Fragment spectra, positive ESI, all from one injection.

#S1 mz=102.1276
strong (>30%): 102.1278 [C6H16N+ precursor]
medium (5-30%): 74.0607 74.0969 [C4H12N+ (loss of C2H4)]
weak (<5%): 58.0656 [C3H8N+ (loss of C3H8)] 60.0449 66.0657 85.0286 85.0335
Which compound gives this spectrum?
Likely Triethylamine, CCN(CC)CC (C6H15N, [M+H]+). Likely class: Organonitrogen compounds. Elutes at 10.5 min.
Chance of each structure for C6H15N [M+H]+: Triethylamine, CCN(CC)CC: 0.80; something else: 0.20

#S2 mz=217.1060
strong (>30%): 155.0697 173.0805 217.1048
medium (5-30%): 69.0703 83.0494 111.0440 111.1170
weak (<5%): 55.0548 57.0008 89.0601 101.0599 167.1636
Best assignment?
Ranked ion formulas (unconfirmed): C10H17O5+, score 0.86. The first would be C10H16O5 as [M+H]+. Assuming C10H17O5+: fragment formulas: 173.0805 C8H13O4+, 155.0697 C8H11O3+, 111.1170 C8H15+, 111.0440 C6H7O2+, 101.0599 C5H9O2+, 89.0601 C4H9O2+, 83.0494 C5H7O+, 69.0703 C5H9+, 55.0548 C4H7+. Elutes at 10.5 min.

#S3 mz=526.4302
strong (>30%): 89.0600 133.0857
medium (5-30%): 57.0705 [C4H9+] 71.0861 [C5H11+] 85.1014 [C6H13+] 177.1125 337.2729
weak (<5%): 107.0704 [C4H11O3+] 338.2701
What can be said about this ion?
Tentatively CCCCCCCCCCCCCOCCOCCOCCOCCOCCOCCOCCO or a related isomer (C27H56O8, [M+NH4]+). Likely class: Organooxygen compounds. Elutes at 10.5 min.
Chance of each structure for C27H56O8 [M+NH4]+: CCCCCCCCCCCCCOCCOCCOCCOCCOCCOCCOCCO: 0.69; CC(C)CCCCCCCCCCOCCOCCOCCOCCOCCOCCOCCO: 0.04; something else: 0.27

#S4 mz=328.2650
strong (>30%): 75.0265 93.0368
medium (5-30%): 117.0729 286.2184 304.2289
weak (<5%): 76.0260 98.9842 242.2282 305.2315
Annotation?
Ranked ion formulas (unconfirmed): C19H38NOS+, score 0.17. Neutral losses: C3H6 to 286.2184. Elutes at 10.5 min.

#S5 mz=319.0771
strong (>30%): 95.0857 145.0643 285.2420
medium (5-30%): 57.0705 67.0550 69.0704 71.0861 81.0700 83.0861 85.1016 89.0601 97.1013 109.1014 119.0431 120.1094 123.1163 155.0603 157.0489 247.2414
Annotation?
The ion is C20H15O2S+. A better scan would help confirm this. Elutes at 10.5 min.

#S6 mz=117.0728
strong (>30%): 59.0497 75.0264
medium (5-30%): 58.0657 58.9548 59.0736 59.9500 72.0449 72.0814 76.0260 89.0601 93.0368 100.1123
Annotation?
Neutral losses: C3H6 to 75.0264. Elutes at 10.5 min.

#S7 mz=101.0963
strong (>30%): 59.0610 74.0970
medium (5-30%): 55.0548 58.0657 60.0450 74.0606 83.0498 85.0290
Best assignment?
Ion formula probably C6H13O+. Much of the strong signal is not assigned to this ion. Elutes at 10.5 min.

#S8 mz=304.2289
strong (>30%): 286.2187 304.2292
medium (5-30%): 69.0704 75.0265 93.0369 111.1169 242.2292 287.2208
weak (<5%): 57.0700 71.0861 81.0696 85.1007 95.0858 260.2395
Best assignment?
Ranked ion formulas (unconfirmed): C16H34NO2S+, score 0.46. Neutral losses: H2O to 286.2187. Fragments with one fitting formula: 111.1169 C8H15+, 69.0704 C5H9+. Elutes at 10.6 min.

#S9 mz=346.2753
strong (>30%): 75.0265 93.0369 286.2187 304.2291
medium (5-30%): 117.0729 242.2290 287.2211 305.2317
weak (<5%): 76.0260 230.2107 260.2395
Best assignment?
Ranked ion formulas (unconfirmed): C19H40NO2S+, score 0.11. Neutral losses: C3H6 to 304.2291. Elutes at 10.6 min.

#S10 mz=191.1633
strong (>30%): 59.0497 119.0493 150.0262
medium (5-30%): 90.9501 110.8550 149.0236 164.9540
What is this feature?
Ion formula probably C10H23O3+. Much of the strong signal is not assigned to this ion. Elutes at 10.6 min.

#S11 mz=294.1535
strong (>30%): 157.0491 [C7H9O4+]
medium (5-30%): 115.0389 [C5H7O3+] 129.0179 [C5H5O4+] 133.0496 [C5H9O4+]
weak (<5%): 105.0182 111.0076 139.0021 158.0525
What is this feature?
Likely Triethyl citrate, CCOC(=O)CC(O)(CC(=O)OCC)C(=O)OCC (C12H20O7, [M+NH4]+). Likely class: Carboxylic acids and derivatives. Elutes at 10.6 min.
Chance of each structure for C12H20O7 [M+NH4]+: Triethyl citrate, CCOC(=O)CC(O)(CC(=O)OCC)C(=O)OCC: 0.88; something else: 0.12

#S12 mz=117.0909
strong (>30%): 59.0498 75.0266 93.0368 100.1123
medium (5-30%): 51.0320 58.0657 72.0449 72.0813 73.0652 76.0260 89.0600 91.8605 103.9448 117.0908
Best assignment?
The ion is C6H13O2+. A better scan would help confirm this. Much of the strong signal is not assigned to this ion. Elutes at 10.6 min.

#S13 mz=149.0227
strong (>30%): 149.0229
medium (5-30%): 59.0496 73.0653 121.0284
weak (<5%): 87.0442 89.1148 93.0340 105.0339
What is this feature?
The ion is C8H5O3+. Elutes at 10.6 min.

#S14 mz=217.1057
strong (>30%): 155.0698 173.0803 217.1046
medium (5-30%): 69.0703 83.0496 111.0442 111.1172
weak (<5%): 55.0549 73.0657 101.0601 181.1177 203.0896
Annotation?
Ranked ion formulas (unconfirmed): C10H17O5+, score 0.83. The first would be C10H16O5 as [M+H]+. Assuming C10H17O5+: main product ions: 173.0803 C8H13O4+, 155.0698 C8H11O3+, 111.1172 C8H15+, 111.0442 C6H7O2+, 101.0601 C5H9O2+, 83.0496 C5H7O+, 73.0657 C4H9O+, 69.0703 C5H9+, 55.0549 C4H7+. Elutes at 10.6 min.

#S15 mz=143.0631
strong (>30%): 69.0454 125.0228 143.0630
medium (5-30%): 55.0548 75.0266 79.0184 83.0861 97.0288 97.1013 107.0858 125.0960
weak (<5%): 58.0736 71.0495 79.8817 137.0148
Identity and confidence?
Ion formula probably C6H11N2S+. A better scan would help confirm this. Elutes at 10.7 min.

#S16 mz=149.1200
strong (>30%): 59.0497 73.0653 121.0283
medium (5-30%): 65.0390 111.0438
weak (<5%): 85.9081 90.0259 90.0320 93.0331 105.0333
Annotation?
No confident match or formula. Elutes at 10.7 min.

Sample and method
The study covers: Bacteria, Fungi
Acquired on: Q Exactive Plus
Study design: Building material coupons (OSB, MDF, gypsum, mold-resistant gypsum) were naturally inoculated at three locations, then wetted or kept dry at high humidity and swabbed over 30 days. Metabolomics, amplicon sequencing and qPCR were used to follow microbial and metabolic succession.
Material: building material coupon swab
Setting: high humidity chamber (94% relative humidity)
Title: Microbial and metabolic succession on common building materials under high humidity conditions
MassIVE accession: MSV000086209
